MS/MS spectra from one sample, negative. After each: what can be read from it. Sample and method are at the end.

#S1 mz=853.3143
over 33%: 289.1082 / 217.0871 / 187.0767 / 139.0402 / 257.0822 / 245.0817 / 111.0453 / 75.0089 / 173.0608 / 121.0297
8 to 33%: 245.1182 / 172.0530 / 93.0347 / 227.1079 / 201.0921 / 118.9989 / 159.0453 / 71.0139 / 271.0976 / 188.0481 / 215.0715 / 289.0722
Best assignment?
By mass alone: 139.0402 C7H7O3-, 111.0453 C6H7O2-, 93.0347 C6H5O-, 75.0089 C2H3O3-, 71.0139 C3H3O2-. Possible markers: 93.0347 (phenolate). No confident formula. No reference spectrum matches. Energy setting: 27.5.

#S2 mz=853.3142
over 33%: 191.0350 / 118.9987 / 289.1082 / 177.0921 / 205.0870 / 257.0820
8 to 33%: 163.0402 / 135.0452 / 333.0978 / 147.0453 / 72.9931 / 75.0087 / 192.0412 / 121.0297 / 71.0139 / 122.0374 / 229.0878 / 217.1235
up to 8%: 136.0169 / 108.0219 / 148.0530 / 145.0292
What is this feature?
By mass alone: 75.0087 C2H3O3-, 72.9931 C2HO3-, 71.0139 C3H3O2-. No confident formula. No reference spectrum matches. Energy setting: 27.5.

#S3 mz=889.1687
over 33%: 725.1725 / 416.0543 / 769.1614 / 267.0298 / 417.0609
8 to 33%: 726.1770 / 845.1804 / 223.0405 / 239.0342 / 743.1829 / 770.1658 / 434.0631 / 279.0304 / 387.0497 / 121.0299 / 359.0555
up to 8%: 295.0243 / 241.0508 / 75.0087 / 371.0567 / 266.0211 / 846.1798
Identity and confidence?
Ion formula probably C39H37O24-. Energy setting: 27.5.
Peak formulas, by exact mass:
  845.1804 C38H37O22- loss of CO2
  725.1725 C35H33O17- loss of C4H4O7
  416.0543 C23H12O8-•
  241.0508 C14H9O4-
  121.0299 C7H5O2-
  75.0087 C2H3O3-

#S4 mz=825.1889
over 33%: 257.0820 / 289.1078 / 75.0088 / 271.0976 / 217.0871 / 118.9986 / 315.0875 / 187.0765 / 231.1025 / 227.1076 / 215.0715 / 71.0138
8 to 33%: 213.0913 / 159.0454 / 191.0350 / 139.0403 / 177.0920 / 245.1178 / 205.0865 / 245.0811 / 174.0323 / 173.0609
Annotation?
By mass alone: 139.0403 C7H7O3-, 75.0088 C2H3O3-, 71.0138 C3H3O2-. No confident formula. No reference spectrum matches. Energy setting: 27.5.

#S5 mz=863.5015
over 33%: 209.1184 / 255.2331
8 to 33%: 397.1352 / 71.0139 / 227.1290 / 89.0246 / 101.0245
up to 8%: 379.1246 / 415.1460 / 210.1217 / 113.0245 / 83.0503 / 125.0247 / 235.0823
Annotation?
Ion formula probably C43H75O17-. Energy setting: 27.5.
Peak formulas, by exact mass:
  415.1460 C15H27O13-
  397.1352 C15H25O12-
  379.1246 C15H23O11-
  255.2331 C16H31O2-
  235.0823 C9H15O7-
  227.1290 C12H19O4-
  209.1184 C12H17O3-
  125.0247 C6H5O3-
  113.0245 C5H5O3-
  101.0245 C4H5O3-
  89.0246 C3H5O3-
  83.0503 C5H7O-
  71.0139 C3H3O2-

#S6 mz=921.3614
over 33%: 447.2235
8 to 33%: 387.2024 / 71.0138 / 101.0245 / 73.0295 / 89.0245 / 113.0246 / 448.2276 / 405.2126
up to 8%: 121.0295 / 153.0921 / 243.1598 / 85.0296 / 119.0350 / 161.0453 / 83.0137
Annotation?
By mass alone: 121.0295 C7H5O2-, 113.0246 C5H5O3-, 101.0245 C4H5O3-, 89.0245 C3H5O3-, 85.0296 C4H5O2-, 73.0295 C3H5O2-, 71.0138 C3H3O2-. No confident formula. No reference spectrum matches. Energy setting: 27.5.

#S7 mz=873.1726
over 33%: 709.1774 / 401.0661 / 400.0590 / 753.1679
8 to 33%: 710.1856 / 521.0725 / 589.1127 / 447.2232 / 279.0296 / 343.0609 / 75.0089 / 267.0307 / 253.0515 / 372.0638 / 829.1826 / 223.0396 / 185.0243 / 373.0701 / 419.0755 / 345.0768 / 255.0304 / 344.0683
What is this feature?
By mass alone: 75.0089 C2H3O3-. No confident formula. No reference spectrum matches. Energy setting: 27.5.

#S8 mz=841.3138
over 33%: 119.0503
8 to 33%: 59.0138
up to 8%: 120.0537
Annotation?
Ion formula probably C39H53O20-. Energy setting: 27.5.
Peak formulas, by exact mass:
  119.0503 C8H7O-
  59.0138 C2H3O2-

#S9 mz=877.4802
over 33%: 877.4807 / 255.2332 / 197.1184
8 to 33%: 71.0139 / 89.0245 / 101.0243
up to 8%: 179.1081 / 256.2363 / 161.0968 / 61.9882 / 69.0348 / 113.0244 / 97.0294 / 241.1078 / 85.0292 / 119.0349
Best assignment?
Ion formula probably C43H73O18-. Energy setting: 27.5.
Peak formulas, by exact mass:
  877.4807 C43H73O18- precursor
  255.2332 C16H31O2-
  197.1184 C11H17O3-
  179.1081 C11H15O2-
  161.0968 C11H13O-
  119.0349 C4H7O4-
  113.0244 C5H5O3-
  101.0243 C4H5O3-
  97.0294 C5H5O2-
  89.0245 C3H5O3-
  85.0292 C4H5O2-
  71.0139 C3H3O2-
  69.0348 C4H5O-

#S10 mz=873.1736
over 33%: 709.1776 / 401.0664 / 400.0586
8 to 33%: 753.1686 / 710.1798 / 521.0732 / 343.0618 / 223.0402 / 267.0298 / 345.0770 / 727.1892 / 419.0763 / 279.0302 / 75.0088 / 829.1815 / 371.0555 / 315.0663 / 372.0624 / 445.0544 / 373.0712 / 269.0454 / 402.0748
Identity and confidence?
By mass alone: 75.0088 C2H3O3-. No confident formula. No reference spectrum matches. Energy setting: 27.5.

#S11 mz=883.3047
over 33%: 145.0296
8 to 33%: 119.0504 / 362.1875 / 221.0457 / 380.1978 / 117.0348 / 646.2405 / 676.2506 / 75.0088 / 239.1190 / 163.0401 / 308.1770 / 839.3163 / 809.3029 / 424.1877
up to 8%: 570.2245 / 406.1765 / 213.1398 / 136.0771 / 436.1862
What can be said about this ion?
Precursor loses CO2 to 839.3163. By mass alone: 75.0088 C2H3O3-. No confident formula. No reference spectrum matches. Energy setting: 27.5.

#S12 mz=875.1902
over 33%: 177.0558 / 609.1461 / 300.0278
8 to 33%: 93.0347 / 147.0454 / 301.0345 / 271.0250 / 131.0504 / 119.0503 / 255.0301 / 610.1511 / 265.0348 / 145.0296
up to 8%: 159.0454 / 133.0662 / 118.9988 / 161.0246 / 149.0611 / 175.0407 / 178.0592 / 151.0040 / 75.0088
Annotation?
Ion formula probably C39H39O23-. Energy setting: 27.5.
Peak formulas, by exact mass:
  300.0278 C15H8O7-•
  177.0558 C10H9O3-
  175.0407 C10H7O3-
  161.0246 C9H5O3-
  159.0454 C10H7O2-
  149.0611 C9H9O2-
  147.0454 C9H7O2-
  145.0296 C9H5O2-
  133.0662 C9H9O-
  131.0504 C9H7O-
  119.0503 C8H7O-
  118.9988 C3H3O5-
  93.0347 C6H5O-
  75.0088 C2H3O3-

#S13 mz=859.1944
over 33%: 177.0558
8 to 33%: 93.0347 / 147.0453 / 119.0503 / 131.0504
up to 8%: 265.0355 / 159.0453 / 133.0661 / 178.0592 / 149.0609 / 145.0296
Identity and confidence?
By mass alone: 119.0503 C8H7O-, 93.0347 C6H5O-. Possible markers: 93.0347 (phenolate). No confident formula. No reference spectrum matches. Energy setting: 27.5.

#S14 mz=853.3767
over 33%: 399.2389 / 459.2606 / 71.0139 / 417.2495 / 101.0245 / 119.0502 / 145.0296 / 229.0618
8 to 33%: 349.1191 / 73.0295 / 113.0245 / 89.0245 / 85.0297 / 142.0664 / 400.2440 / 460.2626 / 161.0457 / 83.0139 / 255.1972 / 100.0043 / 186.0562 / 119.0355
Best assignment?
By mass alone: 161.0457 C6H9O5-, 142.0664 C10H8N-, 119.0502 C8H7O-, 119.0355 C4H7O4-, 113.0245 C5H5O3-, 101.0245 C4H5O3-, 100.0043 C3H2NO3-, 89.0245 C3H5O3-, 85.0297 C4H5O2-, 83.0139 C4H3O2-, 73.0295 C3H5O2-, 71.0139 C3H3O2-. Possible markers: 113.0245 (hexuronic acid or hexose fragment), 89.0245 (lactate). No confident formula. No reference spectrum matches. Energy setting: 27.5.

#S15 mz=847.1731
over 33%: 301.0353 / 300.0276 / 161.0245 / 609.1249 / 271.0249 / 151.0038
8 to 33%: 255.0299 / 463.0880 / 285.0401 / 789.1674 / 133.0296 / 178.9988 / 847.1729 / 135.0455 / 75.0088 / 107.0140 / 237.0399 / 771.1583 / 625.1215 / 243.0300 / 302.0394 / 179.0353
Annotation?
By mass alone: 75.0088 C2H3O3-. No confident formula. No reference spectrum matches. Energy setting: 27.5.

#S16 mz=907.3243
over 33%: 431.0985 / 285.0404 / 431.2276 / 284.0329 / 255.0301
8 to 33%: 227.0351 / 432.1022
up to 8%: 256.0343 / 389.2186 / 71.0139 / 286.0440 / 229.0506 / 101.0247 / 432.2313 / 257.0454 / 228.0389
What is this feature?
By mass alone: 101.0247 C4H5O3-, 71.0139 C3H3O2-. No confident formula. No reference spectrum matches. Energy setting: 27.5.

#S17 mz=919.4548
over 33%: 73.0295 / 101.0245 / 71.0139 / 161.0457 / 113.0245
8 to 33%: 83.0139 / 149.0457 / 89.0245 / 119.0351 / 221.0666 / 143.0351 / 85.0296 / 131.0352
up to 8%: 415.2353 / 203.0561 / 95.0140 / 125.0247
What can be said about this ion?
Ion formula probably C44H71O20-. Energy setting: 27.5.
Peak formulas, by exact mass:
  415.2353 C21H35O8-
  221.0666 C8H13O7-
  203.0561 C8H11O6-
  161.0457 C6H9O5-
  149.0457 C5H9O5-
  143.0351 C6H7O4-
  131.0352 C5H7O4-
  125.0247 C6H5O3-
  119.0351 C4H7O4-
  113.0245 C5H5O3-
  101.0245 C4H5O3-
  95.0140 C5H3O2-
  89.0245 C3H5O3-
  85.0296 C4H5O2-
  83.0139 C4H3O2-
  73.0295 C3H5O2-
  71.0139 C3H3O2-

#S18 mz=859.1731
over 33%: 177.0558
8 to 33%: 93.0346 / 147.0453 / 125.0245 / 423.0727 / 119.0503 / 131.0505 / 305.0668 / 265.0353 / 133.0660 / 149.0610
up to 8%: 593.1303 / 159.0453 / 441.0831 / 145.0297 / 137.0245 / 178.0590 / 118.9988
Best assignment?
C42H35O20-; most likely C42H36O20 as [M-H]-. No structure assigned. Energy setting: 27.5.
Peak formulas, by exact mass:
  593.1303 C30H25O13-
  441.0831 C22H17O10-
  423.0727 C22H15O9-
  305.0668 C15H13O7-
  265.0353 C12H9O7-
  177.0558 C10H9O3-
  159.0453 C10H7O2-
  149.0610 C9H9O2-
  147.0453 C9H7O2-
  145.0297 C9H5O2-
  137.0245 C7H5O3-
  133.0660 C9H9O-
  131.0505 C9H7O-
  125.0245 C6H5O3-
  119.0503 C8H7O-
  118.9988 C3H3O5-
  93.0346 C6H5O-

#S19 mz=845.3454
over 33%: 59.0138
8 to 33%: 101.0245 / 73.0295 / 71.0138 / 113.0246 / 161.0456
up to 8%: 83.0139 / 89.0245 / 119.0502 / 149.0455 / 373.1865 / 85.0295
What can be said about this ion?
By mass alone: 119.0502 C8H7O-, 113.0246 C5H5O3-, 101.0245 C4H5O3-, 89.0245 C3H5O3-, 83.0139 C4H3O2-, 73.0295 C3H5O2-, 71.0138 C3H3O2-, 59.0138 C2H3O2-. No confident formula. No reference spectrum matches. Energy setting: 27.5.

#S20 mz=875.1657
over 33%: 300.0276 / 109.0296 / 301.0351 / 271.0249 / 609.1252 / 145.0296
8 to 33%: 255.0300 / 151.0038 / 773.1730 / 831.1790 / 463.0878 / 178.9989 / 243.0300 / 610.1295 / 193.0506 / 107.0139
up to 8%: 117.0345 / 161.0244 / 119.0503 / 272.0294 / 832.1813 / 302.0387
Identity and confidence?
Precursor loses CO2 to 831.1790. By mass alone: 119.0503 C8H7O-, 117.0345 C8H5O-, 109.0296 C6H5O2-. No confident formula. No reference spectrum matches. Energy setting: 27.5.

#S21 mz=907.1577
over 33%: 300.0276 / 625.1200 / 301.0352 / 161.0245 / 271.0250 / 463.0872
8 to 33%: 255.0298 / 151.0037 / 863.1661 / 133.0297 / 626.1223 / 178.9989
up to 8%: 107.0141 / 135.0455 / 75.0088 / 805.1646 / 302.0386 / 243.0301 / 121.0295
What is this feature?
C42H35O23-; most likely C42H36O23 as [M-H]-. No structure assigned. Energy setting: 27.5.
Peak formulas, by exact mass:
  805.1646 C39H33O19- loss of C3H2O4
  625.1200 C30H25O15-
  300.0276 C15H8O7-•
  243.0301 C13H7O5-
  161.0245 C9H5O3-
  135.0455 C8H7O2-
  133.0297 C8H5O2-
  121.0295 C7H5O2-
  75.0088 C2H3O3-

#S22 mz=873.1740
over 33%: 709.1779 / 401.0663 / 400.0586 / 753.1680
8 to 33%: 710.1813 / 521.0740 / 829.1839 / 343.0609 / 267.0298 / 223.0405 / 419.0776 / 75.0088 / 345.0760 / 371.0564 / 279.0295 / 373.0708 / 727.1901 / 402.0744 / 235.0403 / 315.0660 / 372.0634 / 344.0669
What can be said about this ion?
By mass alone: 75.0088 C2H3O3-. No confident formula. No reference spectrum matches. Energy setting: 27.5.

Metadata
Study organism: Nephrolepis auriculata
Instrument: Q Exactive
Study: Reference metabolome of Nephrolepis auriculata, several tissues, redundant spectra removed
